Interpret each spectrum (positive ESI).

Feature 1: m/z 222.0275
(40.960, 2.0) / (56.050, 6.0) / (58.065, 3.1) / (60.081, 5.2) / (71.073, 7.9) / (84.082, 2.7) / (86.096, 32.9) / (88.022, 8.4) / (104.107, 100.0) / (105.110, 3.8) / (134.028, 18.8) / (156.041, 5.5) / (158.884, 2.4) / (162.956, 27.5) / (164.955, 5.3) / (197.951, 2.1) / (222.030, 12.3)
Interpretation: Ion formula probably C5H14KNO4P+. Another ion of the same compound would help confirm this. Eluted at 30 s.
Peaks: m/z 56.050 C3H6N+ | m/z 60.081 C3H10N+ | m/z 86.096 C5H12N+ | m/z 104.107 C5H14NO+ | m/z 162.956 C2H5KO4P+ (C3H9N lost) | m/z 222.030 C5H14KNO4P+ (precursor)

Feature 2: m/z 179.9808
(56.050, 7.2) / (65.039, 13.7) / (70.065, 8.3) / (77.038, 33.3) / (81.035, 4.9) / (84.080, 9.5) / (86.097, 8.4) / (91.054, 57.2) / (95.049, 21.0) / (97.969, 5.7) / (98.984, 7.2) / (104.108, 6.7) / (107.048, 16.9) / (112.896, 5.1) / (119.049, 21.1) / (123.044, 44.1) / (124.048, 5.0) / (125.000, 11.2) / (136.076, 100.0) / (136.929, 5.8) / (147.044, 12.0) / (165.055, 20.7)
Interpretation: Unassigned. Eluted at 39 s.

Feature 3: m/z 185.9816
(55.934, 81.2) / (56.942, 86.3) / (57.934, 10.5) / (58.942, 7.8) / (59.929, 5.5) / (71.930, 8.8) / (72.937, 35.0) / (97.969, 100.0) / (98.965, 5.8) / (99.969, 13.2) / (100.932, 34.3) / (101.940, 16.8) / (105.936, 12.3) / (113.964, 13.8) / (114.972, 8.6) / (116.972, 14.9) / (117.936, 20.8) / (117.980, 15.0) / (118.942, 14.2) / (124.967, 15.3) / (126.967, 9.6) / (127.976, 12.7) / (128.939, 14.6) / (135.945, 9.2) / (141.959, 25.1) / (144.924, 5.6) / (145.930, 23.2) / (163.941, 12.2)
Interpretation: Reads as inorganic or metal-containing ion. Eluted at 144 s.

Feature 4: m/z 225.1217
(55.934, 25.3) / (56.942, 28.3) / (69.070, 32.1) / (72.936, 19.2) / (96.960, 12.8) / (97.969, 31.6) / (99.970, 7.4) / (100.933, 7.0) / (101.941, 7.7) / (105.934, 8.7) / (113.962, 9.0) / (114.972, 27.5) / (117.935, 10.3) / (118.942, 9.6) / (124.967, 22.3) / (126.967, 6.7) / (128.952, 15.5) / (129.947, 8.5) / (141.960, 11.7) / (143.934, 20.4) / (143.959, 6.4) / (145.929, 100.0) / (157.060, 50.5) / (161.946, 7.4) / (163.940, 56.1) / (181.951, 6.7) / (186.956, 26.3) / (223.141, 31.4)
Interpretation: Ion formula probably C11H17N2O3+. Much of the strong signal is not assigned to this ion. Eluted at 244 s.

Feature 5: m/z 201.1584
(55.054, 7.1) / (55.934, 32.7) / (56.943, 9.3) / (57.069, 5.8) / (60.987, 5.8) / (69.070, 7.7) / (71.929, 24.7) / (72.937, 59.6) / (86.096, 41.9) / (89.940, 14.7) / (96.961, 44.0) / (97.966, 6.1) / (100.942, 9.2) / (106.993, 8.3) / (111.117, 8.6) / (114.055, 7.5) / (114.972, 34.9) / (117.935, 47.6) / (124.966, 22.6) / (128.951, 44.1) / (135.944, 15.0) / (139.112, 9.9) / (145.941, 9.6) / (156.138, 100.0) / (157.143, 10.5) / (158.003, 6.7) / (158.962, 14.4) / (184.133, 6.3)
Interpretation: C10H21N2O2+; most likely C10H20N2O2 as [M+H]+. No structure assigned. Much of the strong signal is not assigned to this ion. Eluted at 271 s.

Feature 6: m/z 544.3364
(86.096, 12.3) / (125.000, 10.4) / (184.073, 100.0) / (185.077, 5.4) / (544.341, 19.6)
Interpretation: Tentatively the lipid LPC 20:4 (C28H50NO7P, [M+H]+). Eluted at 493 s.
Peaks: m/z 86.096 C5H12N+ | m/z 125.000 C2H6O4P+ | m/z 184.073 C5H15NO4P+ | m/z 544.341 C28H51NO7P+ (precursor)

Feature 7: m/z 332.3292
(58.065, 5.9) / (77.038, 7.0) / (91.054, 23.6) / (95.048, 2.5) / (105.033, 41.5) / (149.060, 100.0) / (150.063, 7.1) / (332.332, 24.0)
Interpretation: Ion formula probably C23H42N+. Much of the strong signal is not assigned to this ion. Eluted at 496 s.

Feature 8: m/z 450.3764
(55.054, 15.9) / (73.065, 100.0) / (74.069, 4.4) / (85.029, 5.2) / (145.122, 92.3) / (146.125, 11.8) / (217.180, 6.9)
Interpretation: C24H52NO6+; most likely C24H48O6 as [M+NH4]+. No structure assigned. A better scan would help confirm this. Eluted at 534 s.
Peaks: m/z 55.054 C4H7+ | m/z 73.065 C4H9O+ | m/z 85.029 C4H5O2+ | m/z 145.122 C8H17O2+ | m/z 217.180 C12H25O3+
Ranked candidates for C24H48O6 [M+NH4]+: 0.35 1,6,11,16,21,26-hexaoxacyclotriacontane, C1CCOCCCCOCCCCOCCCCOCCCCOCCCCOC1 | 0.65 something else

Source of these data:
Sample origin: Mus musculus
Mass spectrometer: impact II
Method: reversed-phase C18, positive mode, Impact II QTOF
Project: Analysis of dietary 13C6 isotope tracing through untargeted metabolomics - Reversephasepositive part
Keywords: Kidney
